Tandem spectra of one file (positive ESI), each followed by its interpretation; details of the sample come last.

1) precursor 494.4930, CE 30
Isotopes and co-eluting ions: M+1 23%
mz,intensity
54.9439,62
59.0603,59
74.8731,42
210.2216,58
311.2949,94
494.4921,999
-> Tentative composition C32H64NO2+. A better scan would help confirm this. Observed at 15.8 min.

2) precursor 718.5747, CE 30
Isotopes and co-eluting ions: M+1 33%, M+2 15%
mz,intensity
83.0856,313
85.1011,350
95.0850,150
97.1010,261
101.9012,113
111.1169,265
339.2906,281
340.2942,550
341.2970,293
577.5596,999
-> Ion formula C40H81NO7P+; adduct and structure open. Class: Glycerophospholipids. A better scan would help confirm this. Observed at 15.8 min.
Peaks: m/z 83.0856 C6H11+; m/z 85.1011 C6H13+; m/z 95.0850 C7H11+; m/z 97.1010 C7H13+; m/z 111.1169 C8H15+; m/z 339.2906 C24H37N+•

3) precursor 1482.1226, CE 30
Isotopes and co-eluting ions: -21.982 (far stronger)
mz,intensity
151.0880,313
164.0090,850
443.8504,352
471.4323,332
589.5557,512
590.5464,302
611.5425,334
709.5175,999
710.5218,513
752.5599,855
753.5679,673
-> Tentative composition C82H160N2NaO14P2+. This ion alone may not settle the call. Much of the strong signal is not assigned to this ion. Observed at 15.8 min.

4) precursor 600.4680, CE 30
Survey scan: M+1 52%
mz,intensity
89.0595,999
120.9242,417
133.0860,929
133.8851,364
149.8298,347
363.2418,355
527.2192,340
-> Tentatively Polidocanol, CCCCCCCCCCCCOCCOCCOCCOCCOCCOCCOCCOCCOCCO or a related isomer (C30H62O10, [M+NH4]+). Observed at 15.8 min.
Peaks: m/z 89.0595 C4H9O2+; m/z 133.0860 C6H13O3+
Ranked candidates for C30H62O10 [M+NH4]+: Polidocanol, CCCCCCCCCCCCOCCOCCOCCOCCOCCOCCOCCOCCOCCO, p=0.56; CCCCCCOCCOCCOCCOCCOCCOCCOCCOCCOCCOCCCCCC, p=0.08; CCCCCCCOCCOCCOCCOCCOCCOCCOCCOCCOCCOCCCCC, p=0.07; CCCCCCCCOCCOCCOCCOCCOCCOCCOCCOCCOCCOCCCC, p=0.03; something else, p=0.26

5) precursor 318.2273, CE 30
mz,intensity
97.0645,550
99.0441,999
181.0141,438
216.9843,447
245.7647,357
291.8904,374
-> Tentative composition C16H32NO5+. A better scan would help confirm this. Much of the strong signal is not assigned to this ion. The spectrum may be mixed. Observed at 15.8 min.

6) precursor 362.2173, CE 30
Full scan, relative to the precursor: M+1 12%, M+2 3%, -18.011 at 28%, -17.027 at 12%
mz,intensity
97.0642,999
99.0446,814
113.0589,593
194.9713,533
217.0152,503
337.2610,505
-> Tentative composition C17H32NO7+. A better scan would help confirm this. Observed at 15.8 min.
Peaks: m/z 97.0642 C6H9O+; m/z 99.0446 C5H7O2+; m/z 113.0589 C6H9O2+
Ranked candidates for C17H28O7 [M+NH4]+: [6-oxo-6-(2-prop-2-enoyloxyethoxy)hexyl] 6-hydroxyhexanoate, C=CC(=O)OCCOC(=O)CCCCCOC(=O)CCCCCO, p=0.14; something else, p=0.86

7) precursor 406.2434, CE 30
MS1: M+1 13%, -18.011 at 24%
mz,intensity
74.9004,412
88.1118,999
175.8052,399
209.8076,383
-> Tentative composition C19H36NO8+. A better scan would help confirm this. Much of the strong signal is not assigned to this ion. Observed at 15.8 min.

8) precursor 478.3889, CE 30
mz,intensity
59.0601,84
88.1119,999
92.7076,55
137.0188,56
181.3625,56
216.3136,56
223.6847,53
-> Ion formula C29H52NO4+; adduct and structure open. Class: Steroids and steroid derivatives. The spectrum may be mixed. Observed at 15.8 min.
Peaks: m/z 88.1119 C5H14N+

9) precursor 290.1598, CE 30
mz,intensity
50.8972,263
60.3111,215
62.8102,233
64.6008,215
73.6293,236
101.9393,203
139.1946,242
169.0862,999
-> Ion formula C13H24NO6+; adduct and structure open. A better scan would help confirm this. Much of the strong signal is not assigned to this ion. The spectrum may be mixed. Observed at 15.8 min.

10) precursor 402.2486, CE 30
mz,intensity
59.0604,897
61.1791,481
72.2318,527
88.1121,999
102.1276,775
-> Tentative composition C20H36NO7+. A better scan would help confirm this. Much of the strong signal is not assigned to this ion. The spectrum may be mixed. Observed at 15.8 min.

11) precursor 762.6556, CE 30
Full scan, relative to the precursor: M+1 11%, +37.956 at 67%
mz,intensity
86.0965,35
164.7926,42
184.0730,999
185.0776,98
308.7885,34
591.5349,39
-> Probably SM 38:0;O2, C43H89N2O6P, as [M+H]+. What was isolated is the M+1 isotope of that ion. Observed at 15.8 min.

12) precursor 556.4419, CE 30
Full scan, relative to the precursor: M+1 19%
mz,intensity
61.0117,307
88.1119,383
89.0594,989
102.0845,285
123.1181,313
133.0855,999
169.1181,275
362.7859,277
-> Tentative composition C28H62NO9+. Observed at 15.8 min.
Peaks: m/z 89.0594 C4H9O2+; m/z 133.0855 C6H13O3+

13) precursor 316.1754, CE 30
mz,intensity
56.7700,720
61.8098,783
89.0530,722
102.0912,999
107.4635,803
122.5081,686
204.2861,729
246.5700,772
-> Tentative composition C15H26NO6+. A better scan would help confirm this. Much of the strong signal is not assigned to this ion. The spectrum may be mixed. Observed at 15.8 min.

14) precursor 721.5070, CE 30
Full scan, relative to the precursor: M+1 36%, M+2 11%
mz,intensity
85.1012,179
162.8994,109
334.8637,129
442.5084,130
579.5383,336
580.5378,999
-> Tentative composition C44H70N2O4P+. This ion alone may not settle the call. Observed at 15.8 min.

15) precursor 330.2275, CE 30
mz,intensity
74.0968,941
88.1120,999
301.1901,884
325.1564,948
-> Tentative composition C17H32NO5+. The spectrum may be mixed. Observed at 15.8 min.
Peaks: m/z 74.0968 C4H12N+; m/z 88.1120 C5H14N+

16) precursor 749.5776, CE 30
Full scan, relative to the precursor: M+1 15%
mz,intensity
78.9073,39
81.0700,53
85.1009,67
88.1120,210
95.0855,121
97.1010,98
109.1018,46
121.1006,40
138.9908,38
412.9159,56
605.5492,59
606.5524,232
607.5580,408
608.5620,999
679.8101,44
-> Tentative composition C40H82N2O8P+. This ion alone may not settle the call. Observed at 15.8 min.
Peaks: m/z 81.0700 C6H9+; m/z 85.1009 C6H13+; m/z 88.1120 C5H14N+; m/z 95.0855 C7H11+; m/z 97.1010 C7H13+; m/z 109.1018 C8H13+; m/z 605.5492 C39H73O4+ (CH9N2O4P lost); m/z 608.5620 C38H74NO4+ (C2H8NO4P lost)

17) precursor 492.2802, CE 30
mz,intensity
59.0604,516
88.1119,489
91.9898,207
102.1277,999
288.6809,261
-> Fragments with one fitting formula: 102.1277 C6H16N+, 88.1119 C5H14N+, 59.0604 C2H7N2+. The spectrum may be mixed. Observed at 15.8 min.

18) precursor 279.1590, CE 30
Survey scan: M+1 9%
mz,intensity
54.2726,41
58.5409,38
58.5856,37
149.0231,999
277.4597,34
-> Ion formula C16H23O4+; adduct and structure open. Class: Benzene and substituted derivatives. A better scan would help confirm this. Observed at 15.8 min.
Peaks: m/z 149.0231 C8H5O3+ (C8H18O lost)
Ranked candidates for C16H22O4 [M+H]+: Diisobutyl phthalate, CC(C)COC(=O)c1ccccc1C(=O)OCC(C)C, p=0.23; Dibutyl phthalate, CCCCOC(=O)c1ccccc1C(=O)OCCCC, p=0.07; MEHP, CCCCC(CC)COC(=O)c1ccccc1C(=O)O, p=0.05; Octyl hydrogen phthalate, CCCCCCCCOC(=O)c1ccccc1C(=O)O, p=0.05; something else, p=0.60

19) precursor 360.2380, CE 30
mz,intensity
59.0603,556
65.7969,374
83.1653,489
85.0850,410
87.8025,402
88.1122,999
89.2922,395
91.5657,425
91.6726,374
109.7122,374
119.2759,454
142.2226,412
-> Tentative composition C18H34NO6+. This ion alone may not settle the call. Much of the strong signal is not assigned to this ion. The spectrum may be mixed. Observed at 15.8 min.

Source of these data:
Source: Caenorhabditis elegans
Acquired on: Thermo Orbitrap ID-X Tribrid
Sample: material: whole worms (day 1 adults); time: day 1 adult; genotype: osm-8(dr170) mutant; medium: NGM plates with OP50, 51 mM NaCl; method: positive mode lipidomics, C18; chromatography: Reversed phase; Thermo Accucore Vanquish C18+ UHPLC (100 x 2.1mm, 1.5um)
Data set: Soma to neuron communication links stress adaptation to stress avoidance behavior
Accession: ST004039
